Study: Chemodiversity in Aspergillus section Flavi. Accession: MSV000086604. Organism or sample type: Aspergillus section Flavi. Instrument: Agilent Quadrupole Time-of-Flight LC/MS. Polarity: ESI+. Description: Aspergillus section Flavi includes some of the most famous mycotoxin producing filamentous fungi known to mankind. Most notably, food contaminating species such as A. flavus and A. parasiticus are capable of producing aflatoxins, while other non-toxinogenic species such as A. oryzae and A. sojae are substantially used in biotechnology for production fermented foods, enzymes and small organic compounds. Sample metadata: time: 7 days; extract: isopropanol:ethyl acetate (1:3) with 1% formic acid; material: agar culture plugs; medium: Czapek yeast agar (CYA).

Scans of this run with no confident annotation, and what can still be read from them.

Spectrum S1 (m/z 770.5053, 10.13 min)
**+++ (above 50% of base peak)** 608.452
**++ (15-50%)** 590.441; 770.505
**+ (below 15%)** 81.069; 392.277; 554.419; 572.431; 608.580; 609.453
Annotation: [M+H]+ of C41H71NO12; a weak lead is CC(CCCCCCCC=CCC(O)CCCC(O)CCCCCCCOC1OC(CO)C(O)C(O)C1O)CC(C)C(O)=C1C(=O)C2CC(O)CN2C1=O or something close to it. A better scan would help confirm this. Confidence 0.50.
Chance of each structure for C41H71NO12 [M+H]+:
- Burnettramic acid A, CC(CCCCCCCCCC=CCC(O)CCCC(O)CCCCCOC1OC(CO)C(O)C(O)C1O)CC(C)C(O)=C1C(=O)C2CC(O)CN2C1=O (14%)
- CC(CCCCCCCC=CCC(O)CCCC(O)CCCCCCCOC1OC(CO)C(O)C(O)C1O)CC(C)C(O)=C1C(=O)C2CC(O)CN2C1=O (9%)
- CC(CCCCCCCCC=CCC(O)CCCC(O)CCCCCCCOC1OC(CO)C(O)C(O)C1O)C(C)C(O)=C1C(=O)C2CC(O)CN2C1=O (3%)
- other (74%)
Annotated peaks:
- m/z 770.505 C41H72NO12+ (precursor)
- m/z 608.452 C35H62NO7+
- m/z 590.441 C35H60NO6+
- m/z 572.431 C35H58NO5+

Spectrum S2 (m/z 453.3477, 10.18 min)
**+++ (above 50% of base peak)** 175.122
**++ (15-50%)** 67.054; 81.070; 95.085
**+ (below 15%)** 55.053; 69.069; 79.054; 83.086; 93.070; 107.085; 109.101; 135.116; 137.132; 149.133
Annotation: Ion formula probably C29H45N2O2+. A better scan would help confirm this. Confidence 0.80.
Annotated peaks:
- m/z 175.122 C11H15N2+
- m/z 135.116 C10H15+
- m/z 109.101 C8H13+
- m/z 107.085 C8H11+
- m/z 95.085 C7H11+
- m/z 81.070 C6H9+
- m/z 79.054 C6H7+
- m/z 69.069 C5H9+
- m/z 67.054 C5H7+

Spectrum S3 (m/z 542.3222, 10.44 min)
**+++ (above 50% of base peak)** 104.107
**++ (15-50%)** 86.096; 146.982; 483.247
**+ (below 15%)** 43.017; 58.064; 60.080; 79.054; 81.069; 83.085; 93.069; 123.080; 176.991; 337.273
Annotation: Ion C26H50NNaO7P+, likely [M+Na]+ of C26H50NO7P; structure open. Confidence 0.93.
Annotated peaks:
- m/z 483.247 C23H41NaO7P+ (loss of C3H9N)
- m/z 337.273 C21H37O3+
- m/z 176.991 C3H7NaO5P+
- m/z 146.982 C2H5NaO4P+
- m/z 123.080 C8H11O+
- m/z 104.107 C5H14NO+
- m/z 86.096 C5H12N+
- m/z 83.085 C6H11+
- m/z 81.069 C6H9+
- m/z 79.054 C6H7+
- m/z 60.080 C3H10N+
- m/z 58.064 C3H8N+

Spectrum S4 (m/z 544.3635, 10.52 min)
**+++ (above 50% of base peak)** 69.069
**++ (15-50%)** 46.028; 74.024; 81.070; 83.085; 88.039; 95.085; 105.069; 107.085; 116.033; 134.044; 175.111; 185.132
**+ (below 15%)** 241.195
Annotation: Ion formula probably C32H50NO6+. A better scan would help confirm this. Confidence 0.77.
Annotated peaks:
- m/z 241.195 C18H25+
- m/z 185.132 C14H17+
- m/z 175.111 C12H15O+
- m/z 134.044 C4H8NO4+
- m/z 107.085 C8H11+
- m/z 105.069 C8H9+
- m/z 95.085 C7H11+
- m/z 88.039 C3H6NO2+
- m/z 83.085 C6H11+
- m/z 81.070 C6H9+
- m/z 74.024 C2H4NO2+
- m/z 69.069 C5H9+
- m/z 46.028 CH4NO+

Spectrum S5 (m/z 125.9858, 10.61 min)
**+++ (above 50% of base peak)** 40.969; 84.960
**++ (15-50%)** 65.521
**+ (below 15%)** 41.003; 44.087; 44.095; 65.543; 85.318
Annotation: Likely inorganic or metal-containing ion. A better scan would help confirm this. Confidence 0.78.

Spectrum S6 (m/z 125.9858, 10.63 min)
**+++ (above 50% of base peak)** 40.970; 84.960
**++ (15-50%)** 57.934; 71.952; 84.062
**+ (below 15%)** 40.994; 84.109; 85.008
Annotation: Likely inorganic or metal-containing ion. A better scan would help confirm this. Confidence 0.78.

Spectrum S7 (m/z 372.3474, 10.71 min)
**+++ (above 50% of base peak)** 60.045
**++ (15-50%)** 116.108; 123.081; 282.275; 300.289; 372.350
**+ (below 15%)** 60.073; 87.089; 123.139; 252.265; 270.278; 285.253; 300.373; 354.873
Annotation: Ion C22H46NO3+, likely [M+H]+ of C22H45NO3; structure open. A better scan would help confirm this. Confidence 0.89.
Annotated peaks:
- m/z 372.350 C22H46NO3+ (precursor)
- m/z 300.289 C18H38NO2+ (loss of C4H8O)
- m/z 270.278 C17H36NO+
- m/z 123.081 C8H11O+
- m/z 116.108 C6H14NO+
- m/z 60.045 C2H6NO+

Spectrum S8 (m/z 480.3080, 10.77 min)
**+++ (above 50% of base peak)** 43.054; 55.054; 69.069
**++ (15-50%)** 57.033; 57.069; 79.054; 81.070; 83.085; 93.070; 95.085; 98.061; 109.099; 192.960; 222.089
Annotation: Probably LPE 18:1, C23H46NO7P, as [M+H]+. Confidence 0.80.
Annotated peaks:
- m/z 222.089 C8H17NO4P+
- m/z 95.085 C7H11+
- m/z 93.070 C7H9+
- m/z 83.085 C6H11+
- m/z 81.070 C6H9+
- m/z 79.054 C6H7+
- m/z 69.069 C5H9+
- m/z 57.069 C4H9+
- m/z 57.033 C3H5O+
- m/z 55.054 C4H7+
- m/z 43.054 C3H7+

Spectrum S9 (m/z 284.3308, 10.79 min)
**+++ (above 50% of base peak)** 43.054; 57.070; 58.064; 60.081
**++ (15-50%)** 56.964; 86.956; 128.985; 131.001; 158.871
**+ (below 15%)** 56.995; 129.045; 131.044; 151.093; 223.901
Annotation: [M]+ of C19H42N; a weak lead is cetrimonium, CCCCCCCCCCCCCCCC[N+](C)(C)C or something close to it. Class: Organonitrogen compounds. Confidence 0.55.
Chance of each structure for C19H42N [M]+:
- cetrimonium, CCCCCCCCCCCCCCCC[N+](C)(C)C (55%)
- other (45%)
Annotated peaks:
- m/z 60.081 C3H10N+
- m/z 58.064 C3H8N+
- m/z 57.070 C4H9+
- m/z 43.054 C3H7+

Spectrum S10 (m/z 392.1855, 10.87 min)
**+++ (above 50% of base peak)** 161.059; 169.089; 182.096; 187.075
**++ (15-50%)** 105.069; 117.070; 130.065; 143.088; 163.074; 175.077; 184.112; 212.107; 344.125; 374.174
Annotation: Ion formula probably C24H26NO4+. A better scan would help confirm this. Confidence 0.76.
Annotated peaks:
- m/z 374.174 C24H24NO3+ (loss of H2O)
- m/z 212.107 C14H14NO+
- m/z 187.075 C12H11O2+
- m/z 184.112 C13H14N+
- m/z 182.096 C13H12N+
- m/z 169.089 C12H11N+•
- m/z 163.074 C10H11O2+
- m/z 161.059 C10H9O2+
- m/z 130.065 C9H8N+
- m/z 117.070 C9H9+
- m/z 105.069 C8H9+

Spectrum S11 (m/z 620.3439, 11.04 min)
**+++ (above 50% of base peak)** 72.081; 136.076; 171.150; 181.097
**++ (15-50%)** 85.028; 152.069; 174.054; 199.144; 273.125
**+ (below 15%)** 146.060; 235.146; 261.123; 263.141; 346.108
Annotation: Ion formula probably C34H46N5O6+. Confidence 0.55.
Annotated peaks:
- m/z 273.125 C18H15N3+•
- m/z 263.141 C17H17N3+•
- m/z 261.123 C14H17N2O3+
- m/z 199.144 C10H19N2O2+
- m/z 181.097 C9H13N2O2+
- m/z 174.054 C8H6N4O+•
- m/z 152.069 C6H8N4O+•
- m/z 146.060 C9H8NO+
- m/z 136.076 C8H10NO+
- m/z 85.028 C4H5O2+
- m/z 72.081 C4H10N+

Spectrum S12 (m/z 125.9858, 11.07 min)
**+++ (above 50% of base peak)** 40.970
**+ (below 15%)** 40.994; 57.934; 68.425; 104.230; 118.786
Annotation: Likely inorganic or metal-containing ion. A better scan would help confirm this. Confidence 0.78.

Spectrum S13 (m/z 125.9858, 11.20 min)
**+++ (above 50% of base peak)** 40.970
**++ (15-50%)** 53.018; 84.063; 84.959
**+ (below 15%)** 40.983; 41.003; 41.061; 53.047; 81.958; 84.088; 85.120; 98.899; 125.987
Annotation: Likely inorganic or metal-containing ion. Confidence 0.80.

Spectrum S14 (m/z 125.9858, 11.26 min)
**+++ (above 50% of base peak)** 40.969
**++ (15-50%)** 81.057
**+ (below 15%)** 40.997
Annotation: Likely inorganic or metal-containing ion. A better scan would help confirm this. Confidence 0.78.

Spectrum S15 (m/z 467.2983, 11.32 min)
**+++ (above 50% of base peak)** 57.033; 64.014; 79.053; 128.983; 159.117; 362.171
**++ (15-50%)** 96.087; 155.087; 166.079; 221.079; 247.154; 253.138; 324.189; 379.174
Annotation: Ion formula probably C24H44NaO7+. This ion alone may not settle the call.

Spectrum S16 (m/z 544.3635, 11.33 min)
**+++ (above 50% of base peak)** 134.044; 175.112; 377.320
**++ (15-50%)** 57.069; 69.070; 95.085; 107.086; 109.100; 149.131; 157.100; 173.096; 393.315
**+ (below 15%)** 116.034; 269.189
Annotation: Ion C32H50NO6+, likely [M+H]+ of C32H49NO6; structure open. Confidence 0.89.
Annotated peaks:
- m/z 393.315 C28H41O+
- m/z 377.320 C28H41+
- m/z 269.189 C19H25O+
- m/z 175.112 C12H15O+
- m/z 173.096 C12H13O+
- m/z 157.100 C12H13+
- m/z 149.131 C11H17+
- m/z 134.044 C4H8NO4+
- m/z 116.034 C4H6NO3+
- m/z 109.100 C8H13+
- m/z 107.086 C8H11+
- m/z 95.085 C7H11+
- m/z 69.070 C5H9+
- m/z 57.069 C4H9+

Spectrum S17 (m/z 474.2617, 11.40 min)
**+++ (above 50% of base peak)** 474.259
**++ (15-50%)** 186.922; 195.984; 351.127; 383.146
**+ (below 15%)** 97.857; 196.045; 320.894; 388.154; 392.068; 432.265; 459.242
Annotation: Composition C28H37NNaO4+; not identified further. This ion alone may not settle the call.

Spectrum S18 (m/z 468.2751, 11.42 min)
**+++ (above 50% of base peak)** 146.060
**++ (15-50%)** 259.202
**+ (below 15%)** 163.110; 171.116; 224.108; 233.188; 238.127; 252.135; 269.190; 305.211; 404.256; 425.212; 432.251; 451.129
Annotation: Ion formula probably C28H38NO5+. A better scan would help confirm this. Confidence 0.77.
Annotated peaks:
- m/z 432.251 C28H34NO3+ (loss of 2 H2O)
- m/z 305.211 C19H29O3+
- m/z 269.190 C19H25O+
- m/z 171.116 C13H15+
- m/z 146.060 C9H8NO+

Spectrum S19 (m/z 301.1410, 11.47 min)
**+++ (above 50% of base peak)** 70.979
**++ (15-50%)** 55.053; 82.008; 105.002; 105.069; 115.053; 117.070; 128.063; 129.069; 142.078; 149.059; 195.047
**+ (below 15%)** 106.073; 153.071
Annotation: Ion formula probably C16H22NaO4+.

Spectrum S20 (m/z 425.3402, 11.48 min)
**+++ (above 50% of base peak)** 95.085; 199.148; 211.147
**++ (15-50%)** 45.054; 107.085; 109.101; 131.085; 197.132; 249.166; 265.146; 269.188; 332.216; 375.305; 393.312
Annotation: Ion formula probably C29H45O2+.

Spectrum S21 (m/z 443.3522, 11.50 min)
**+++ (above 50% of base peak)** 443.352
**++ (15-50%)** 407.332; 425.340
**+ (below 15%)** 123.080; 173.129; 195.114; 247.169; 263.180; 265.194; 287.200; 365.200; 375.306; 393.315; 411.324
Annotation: Composition C29H47O3+; not identified further.

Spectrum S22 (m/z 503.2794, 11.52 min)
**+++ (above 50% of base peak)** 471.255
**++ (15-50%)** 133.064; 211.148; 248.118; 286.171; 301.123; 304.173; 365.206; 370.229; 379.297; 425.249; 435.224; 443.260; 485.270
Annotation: Ion formula probably C32H39O5+. This ion alone may not settle the call.

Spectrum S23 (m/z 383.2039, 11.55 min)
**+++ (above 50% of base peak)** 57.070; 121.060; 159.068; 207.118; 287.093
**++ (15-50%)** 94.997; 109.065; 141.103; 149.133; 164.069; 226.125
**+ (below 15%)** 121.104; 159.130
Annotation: Ion formula probably C18H32NaO7+. A better scan would help confirm this. Much of the strong signal is not assigned to this ion.

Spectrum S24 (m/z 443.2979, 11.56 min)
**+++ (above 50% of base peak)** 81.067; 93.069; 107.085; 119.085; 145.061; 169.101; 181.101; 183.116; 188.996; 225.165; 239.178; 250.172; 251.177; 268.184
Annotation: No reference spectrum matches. No formula scored well. By mass alone: 169.101 C13H13+, 145.061 C5H9N2O3+, 119.085 C9H11+, 107.085 C8H11+, 93.069 C7H9+.

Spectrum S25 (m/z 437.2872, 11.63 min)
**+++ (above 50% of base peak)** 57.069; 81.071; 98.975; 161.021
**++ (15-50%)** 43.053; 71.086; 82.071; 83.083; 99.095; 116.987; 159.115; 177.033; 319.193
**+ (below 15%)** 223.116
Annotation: Composition C23H42NaO6+; not identified further. This ion alone may not settle the call.

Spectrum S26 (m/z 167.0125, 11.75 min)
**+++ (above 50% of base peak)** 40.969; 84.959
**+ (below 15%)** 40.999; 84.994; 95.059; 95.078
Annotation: Likely inorganic or metal-containing ion. Confidence 0.80.

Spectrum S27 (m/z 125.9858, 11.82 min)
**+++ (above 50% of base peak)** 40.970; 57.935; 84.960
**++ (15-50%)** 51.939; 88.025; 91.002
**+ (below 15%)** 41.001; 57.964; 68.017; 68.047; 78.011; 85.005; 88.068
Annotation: Likely inorganic or metal-containing ion. A better scan would help confirm this. Confidence 0.78.

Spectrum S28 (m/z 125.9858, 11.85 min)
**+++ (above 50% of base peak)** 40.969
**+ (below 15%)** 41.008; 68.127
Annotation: Likely inorganic or metal-containing ion. A better scan would help confirm this. Confidence 0.78.

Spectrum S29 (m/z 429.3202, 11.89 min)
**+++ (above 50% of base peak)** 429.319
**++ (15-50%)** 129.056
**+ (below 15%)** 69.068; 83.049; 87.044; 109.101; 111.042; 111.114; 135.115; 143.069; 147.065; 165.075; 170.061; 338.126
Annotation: Ion formula probably C24H45O6+.
